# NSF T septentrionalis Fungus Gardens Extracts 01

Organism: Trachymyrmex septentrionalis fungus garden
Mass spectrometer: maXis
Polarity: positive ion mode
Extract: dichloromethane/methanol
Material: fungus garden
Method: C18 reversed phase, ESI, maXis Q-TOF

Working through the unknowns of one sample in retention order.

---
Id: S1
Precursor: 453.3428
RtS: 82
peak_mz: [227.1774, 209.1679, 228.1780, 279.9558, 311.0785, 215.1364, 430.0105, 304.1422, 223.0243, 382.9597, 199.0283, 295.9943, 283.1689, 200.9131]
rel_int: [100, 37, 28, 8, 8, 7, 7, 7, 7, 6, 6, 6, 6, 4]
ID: Ion formula probably C24H45N4O4+. This scan alone may not settle the call.

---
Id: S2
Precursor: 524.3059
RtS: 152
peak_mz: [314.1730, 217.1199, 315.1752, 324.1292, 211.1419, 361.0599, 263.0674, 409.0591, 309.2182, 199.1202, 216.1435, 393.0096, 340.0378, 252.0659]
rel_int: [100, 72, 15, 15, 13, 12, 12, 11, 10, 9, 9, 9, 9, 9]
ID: C25H42N5O7+; most likely C25H41N5O7 as [M+H]+. No structure assigned. This scan alone may not settle the call. Confidence 0.75.
Candidates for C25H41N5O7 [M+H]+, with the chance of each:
- CCC(C)C(NC(=O)C1CCCN1)C(=O)N1CCCC1C(=O)N1CCCC1C(=O)NC(C(=O)O)C(C)O (in silico) (0.12)
- CC(C)CC(NC(=O)C1CCCN1)C(=O)N1CCCC1C(=O)N1CCCC1C(=O)NC(C(=O)O)C(C)O (in silico) (0.06)
- none of these (0.82)

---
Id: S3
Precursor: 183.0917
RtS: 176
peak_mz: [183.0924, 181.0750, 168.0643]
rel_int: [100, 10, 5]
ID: Composition C12H11N2+; not identified further. This scan alone may not settle the call.

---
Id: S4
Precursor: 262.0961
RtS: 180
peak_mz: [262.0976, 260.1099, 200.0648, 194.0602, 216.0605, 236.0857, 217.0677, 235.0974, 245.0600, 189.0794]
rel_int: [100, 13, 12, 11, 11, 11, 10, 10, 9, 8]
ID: Ion formula probably C16H12N3O+. This scan alone may not settle the call.

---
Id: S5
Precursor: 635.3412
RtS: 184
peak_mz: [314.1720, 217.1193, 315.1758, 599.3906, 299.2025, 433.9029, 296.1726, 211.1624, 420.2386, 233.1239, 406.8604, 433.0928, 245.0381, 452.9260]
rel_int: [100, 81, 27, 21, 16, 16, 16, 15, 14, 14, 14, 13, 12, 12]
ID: C30H47N6O9+; most likely C30H46N6O9 as [M+H]+. No structure assigned. This scan alone may not settle the call. Confidence 0.83.
Candidates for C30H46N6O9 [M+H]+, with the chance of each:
- CC(C)CC(NC(=O)C1CCCN1C(=O)C1CCC(=O)N1)C(=O)N1CCCC1C(=O)N1CCCC1C(=O)NC(C(=O)O)C(C)O (in silico) (0.11)
- none of these (0.89)

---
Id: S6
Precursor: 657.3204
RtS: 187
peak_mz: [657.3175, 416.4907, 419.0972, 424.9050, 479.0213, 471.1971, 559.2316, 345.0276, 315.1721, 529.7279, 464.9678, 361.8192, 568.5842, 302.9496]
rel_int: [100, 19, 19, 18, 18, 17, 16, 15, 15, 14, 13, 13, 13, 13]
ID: Ion formula probably C30H46N6NaO9+. This ion alone may not settle the call.

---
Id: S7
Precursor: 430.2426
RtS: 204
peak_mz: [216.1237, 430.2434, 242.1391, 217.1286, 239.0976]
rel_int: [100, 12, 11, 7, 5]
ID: Tentatively COC(=O)CCC(=O)OCCN1C(C)(C)CC(OC(=O)CCC(=O)OC)CC1(C)C (C21H35NO8, [M+H]+). Likely class: Carboxylic acids and derivatives. This scan alone may not settle the call. Confidence 0.63.
Candidates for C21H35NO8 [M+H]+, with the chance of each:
- COC(=O)CCC(=O)OCCN1C(C)(C)CC(OC(=O)CCC(=O)OC)CC1(C)C (0.63)
- none of these (0.37)

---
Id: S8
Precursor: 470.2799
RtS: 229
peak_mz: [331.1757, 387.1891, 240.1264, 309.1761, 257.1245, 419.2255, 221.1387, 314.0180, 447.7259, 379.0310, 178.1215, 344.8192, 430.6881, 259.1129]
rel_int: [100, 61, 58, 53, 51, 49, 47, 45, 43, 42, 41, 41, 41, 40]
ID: Ion formula probably C30H36N3O2+. This scan alone may not settle the call.
